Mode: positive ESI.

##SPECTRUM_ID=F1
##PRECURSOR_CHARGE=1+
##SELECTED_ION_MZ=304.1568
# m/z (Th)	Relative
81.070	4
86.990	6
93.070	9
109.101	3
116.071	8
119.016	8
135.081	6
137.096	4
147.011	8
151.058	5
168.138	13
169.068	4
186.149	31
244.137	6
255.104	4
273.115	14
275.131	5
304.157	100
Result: Tentative formulas, best first: C14H26NO4S+ (score 0.47, explains 100%). Mass differences fit CH5N to 273.115. By mass alone: 168.138 C10H18NO+, 137.096 C9H13O+, 116.071 C5H10NO2+, 109.101 C8H13+, 93.070 C7H9+, 81.070 C6H9+. RT 3.3 min.

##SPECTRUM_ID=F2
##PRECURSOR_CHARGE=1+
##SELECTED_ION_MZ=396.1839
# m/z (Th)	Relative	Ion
88.039	5	C3H6NO2+
102.055	37	C4H8NO2+
134.027	60	C4H8NO2S+
141.070	27	C11H9+
173.042	100	C11H9S+
181.101	8	C14H13+
195.117	12	C15H15+
197.042	6	C13H9S+
205.101	13	C16H13+
207.117	5	C16H15+
223.112	11
239.089	16
257.099	45
275.109	12	C16H19O2S+
332.167	6	C19H26NO2S+ loss of CH2O2 + H2O
360.163	11	C20H26NO3S+ loss of 2 H2O
368.038	7
378.173	37	C20H28NO4S+ loss of H2O
Result: Tentative composition C20H30NO5S+. This ion alone may not settle the call. (p = 0.54). RT 3.2 min.

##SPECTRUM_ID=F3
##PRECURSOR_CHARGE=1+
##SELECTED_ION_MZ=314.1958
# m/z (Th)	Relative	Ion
97.065	3
105.070	27	C8H9+
128.053	4
129.070	7	C10H9+
133.065	15	C9H9O+
141.070	4	C11H9+
145.165	4
155.085	5	C12H11+
159.081	20	C11H11O+
171.117	68	C13H15+
181.101	100	C14H13+
189.127	6	C13H17O+
197.132	31	C15H17+
199.110	4
217.122	21	C14H17O2+ loss of C2H11NO3
225.128	5
235.133	78	C14H19O3+ loss of C2H9NO2
243.137	6	C16H19O2+ loss of H9NO3
Result: Tentative composition C16H28NO5+. (p = 0.65). RT 2.9 min.

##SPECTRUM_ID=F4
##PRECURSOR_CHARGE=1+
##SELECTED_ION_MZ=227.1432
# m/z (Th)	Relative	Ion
90.976	4
92.018	4
121.047	23
123.080	6	C8H11O+
128.062	6
143.085	100	C11H11+ loss of C5H8O
149.098	3
167.086	6	C13H11+ loss of C3H8O
171.081	5	C12H11O+ loss of C4H8
178.033	4
179.035	25
191.108	3
209.046	54
209.097	6
209.115	5
209.133	24	C16H17+ loss of H2O
214.872	4
227.143	24	C16H19O+ precursor
Result: Tentative composition C16H19O+. (p = 0.80). RT 3.1 min.
Chance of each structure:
- 6,6-dimethyl-3-phenyl-1,4,5,6a-tetrahydropentalen-2-one, CC1(C)CCC2=C(c3ccccc3)C(=O)CC21 as [M+H]+, p=0.06
- 6-[2-[(E)-but-2-enyl]phenyl]hex-5-enoic acid, CC=CCc1ccccc1C=CCCCC(=O)O as [M+H-H2O]+, p=0.04
- C=C(C)CC1OC=CC2C(c3ccccc3)C12 as [M+H]+, p=0.04
- other, p=0.86

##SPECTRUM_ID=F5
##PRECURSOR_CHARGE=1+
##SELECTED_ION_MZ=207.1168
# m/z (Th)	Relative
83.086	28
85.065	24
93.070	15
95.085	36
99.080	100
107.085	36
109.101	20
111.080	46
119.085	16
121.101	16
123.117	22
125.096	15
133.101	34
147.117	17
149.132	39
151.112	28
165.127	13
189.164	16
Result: Composition C16H15+; not identified further. This ion alone may not settle the call. RT 3.5 min.

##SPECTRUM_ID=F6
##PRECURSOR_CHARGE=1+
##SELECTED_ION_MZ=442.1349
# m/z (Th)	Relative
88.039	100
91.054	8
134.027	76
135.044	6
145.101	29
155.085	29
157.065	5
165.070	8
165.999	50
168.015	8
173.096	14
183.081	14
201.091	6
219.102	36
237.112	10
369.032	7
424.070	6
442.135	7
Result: Tentative formulas, best first: C20H28NO6S2+ (score 0.14, explains 94%). By mass alone: 165.070 C13H9+, 155.085 C12H11+, 145.101 C11H13+, 91.054 C7H7+, 88.039 C3H6NO2+. RT 3.2 min.

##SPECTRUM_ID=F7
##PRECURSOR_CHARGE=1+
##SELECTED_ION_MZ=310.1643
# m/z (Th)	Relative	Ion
131.049	13	C9H7O+
141.070	29	C11H9+
143.085	5	C11H11+
145.065	9	C10H9O+
155.086	21	C12H11+
167.085	5	C13H11+
169.101	16	C13H13+
179.085	28	C14H11+
197.096	100	C14H13O+
201.091	22	C13H13O2+
211.112	5	C15H15O+ loss of CH9NO4
215.107	11	C14H15O2+ loss of C2H9NO3
239.108	8
Result: Tentative composition C16H24NO5+. (p = 0.64). RT 3.0 min.
Chance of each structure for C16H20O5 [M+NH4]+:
- C=C1C(=O)OC2C=C(CO)CCC=C(C(=O)OC)CCC12, p=0.12
- other, p=0.88

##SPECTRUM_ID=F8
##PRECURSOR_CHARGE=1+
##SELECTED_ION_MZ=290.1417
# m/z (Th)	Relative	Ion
79.054	4	C6H7+
86.990	4	C3H3OS+
93.070	4	C7H9+
95.086	5	C7H11+
97.101	10	C7H13+
116.071	8	C5H10NO2+
119.016	9	C4H7O2S+
125.096	4	C8H13O+
137.042	11	C8H9S+
141.091	8	C8H13O2+
147.011	35	C5H7O3S+
154.122	11	C9H16NO+
171.138	7	C10H19O2+
172.133	29	C9H18NO2+
230.120	4	C11H20NO2S+ loss of C2H4O2
259.100	11	C12H19O4S+ loss of CH5N
261.115	6	C12H21O4S+ loss of CH3N
290.142	100	C13H24NO4S+ precursor
Result: Tentative composition C13H24NO4S+. (p = 0.81). RT 3.3 min.

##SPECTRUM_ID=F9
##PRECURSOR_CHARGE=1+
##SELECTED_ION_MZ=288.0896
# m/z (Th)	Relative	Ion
143.052	9	C7H11OS+
169.032	5	C8H9O2S+
171.047	4
182.063	5	C9H12NOS+
184.042	9	C8H10NO2S+
200.074	3
210.058	23	C10H12NO2S+ loss of C2H6O3
228.069	100	C10H14NO3S+ loss of C2H4O2
229.053	5	C10H13O4S+ loss of C2H5NO
270.079	21	C12H16NO4S+ loss of H2O
288.089	27	C12H18NO5S+ precursor
Result: Likely formula C12H17NO5S ([M+H]+, ion C12H18NO5S+). (p = 0.85). RT 3.2 min.

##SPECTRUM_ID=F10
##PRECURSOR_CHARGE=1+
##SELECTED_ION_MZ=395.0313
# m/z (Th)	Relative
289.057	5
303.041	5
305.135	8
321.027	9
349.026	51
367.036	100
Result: Tentative formulas, best first: C13H16ClN2O8S+ (score 0.66, explains 91%); C17H12N2NaO6S+ (score 0.09, explains 91%). Top candidate: [M+H]+ of C13H15ClN2O8S. If C13H16ClN2O8S+: peaks explained: 367.036 C12H16ClN2O7S+, 349.026 C12H14ClN2O6S+, 289.057 C11H14ClN2O5+. Mass differences fit CO to 367.036, CH2O2 to 349.026. RT 3.4 min.

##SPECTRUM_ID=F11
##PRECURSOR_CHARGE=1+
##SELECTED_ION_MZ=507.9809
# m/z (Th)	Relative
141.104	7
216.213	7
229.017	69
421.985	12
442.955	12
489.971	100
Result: Likely inorganic or metal-containing ion. (p = 0.80). RT 3.3 min.

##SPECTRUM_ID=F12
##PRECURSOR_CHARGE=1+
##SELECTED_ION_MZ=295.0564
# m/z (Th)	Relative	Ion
87.044	3
112.022	4
114.037	24	C5H8NS+
120.044	12	C7H6NO+
124.021	18	C6H6NS+
142.032	98	C6H8NOS+
154.032	16	C7H8NOS+
158.009	52	C6H8NS2+
176.020	18	C6H10NOS2+
295.056	100	C13H15N2O2S2+ precursor
Result: Tentative composition C13H15N2O2S2+. This scan alone may not settle the call. (p = 0.63). RT 3.0 min.

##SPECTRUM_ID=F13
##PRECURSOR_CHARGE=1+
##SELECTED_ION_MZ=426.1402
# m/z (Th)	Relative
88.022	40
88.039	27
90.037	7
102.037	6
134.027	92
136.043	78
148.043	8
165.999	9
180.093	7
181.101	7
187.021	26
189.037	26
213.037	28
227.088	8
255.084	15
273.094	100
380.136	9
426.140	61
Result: Tentative formulas, best first: C20H28NO5S2+ (score 0.86, explains 94%). Top candidate: [M+H]+ of C20H27NO5S2. If C20H28NO5S2+: main product ions: 273.094 C16H17O2S+, 255.084 C16H15OS+, 227.088 C15H15S+, 213.037 C13H9OS+, 189.037 C11H9OS+, 187.021 C11H7OS+, 181.101 C14H13+, 165.999 C4H8NO2S2+, 148.043 C5H10NO2S+, 136.043 C4H10NO2S+, 134.027 C4H8NO2S+, 102.037 C4H8NS+, 90.037 C3H8NS+, 88.039 C3H6NO2+, 88.022 C3H6NS+. RT 3.4 min.

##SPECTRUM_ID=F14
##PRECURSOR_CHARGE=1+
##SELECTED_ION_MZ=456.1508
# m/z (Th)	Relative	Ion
88.022	6	C3H6NS+
102.055	99	C4H8NO2+
145.101	13	C11H13+
148.043	100	C5H10NO2S+
155.085	15	C12H11+
165.070	6	C13H9+
173.096	7	C12H13O+
180.015	26	C5H10NO2S2+
183.080	5	C13H11O+
219.102	15	C13H15O3+
456.150	7	C21H30NO6S2+ precursor
Result: [M+H]+ of C21H29NO6S2; a weak lead is COC(=O)C1CSCc2c(O)cc(OC)c(C)c2C(=O)OCCCCCCC(=S)N1 or something close to it. (p = 0.51). RT 3.4 min.
Chance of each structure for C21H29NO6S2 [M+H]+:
- COC(=O)C1CSCc2c(O)cc(OC)c(C)c2C(=O)OCCCCCCC(=S)N1, p=0.35
- COCc1cc(O)c2c(c1)C(=O)OCCCCCCC(=S)NC(C(=O)OC)CSC2, p=0.10
- other, p=0.55

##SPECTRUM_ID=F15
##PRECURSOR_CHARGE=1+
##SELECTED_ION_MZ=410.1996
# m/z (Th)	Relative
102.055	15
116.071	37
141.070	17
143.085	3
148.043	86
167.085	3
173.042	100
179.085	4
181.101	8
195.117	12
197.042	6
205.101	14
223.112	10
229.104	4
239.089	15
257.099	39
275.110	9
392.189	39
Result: Tentative formulas, best first: C21H32NO5S+ (score 0.73, explains 87%). Top candidate: [M+H]+ of C21H31NO5S. If C21H32NO5S+: assigned ions: 392.189 C21H30NO4S+, 275.110 C16H19O2S+, 223.112 C16H15O+, 205.101 C16H13+, 197.042 C13H9S+, 195.117 C15H15+, 181.101 C14H13+, 173.042 C11H9S+, 148.043 C5H10NO2S+, 141.070 C11H9+, 116.071 C5H10NO2+, 102.055 C4H8NO2+. Mass differences fit H2O to 392.189. RT 3.4 min.

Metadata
Source: Pseudomonas
Acquired on: Q Exactive
Run details: fraction: 16
Project: Fractions Pseudomonas
Accession: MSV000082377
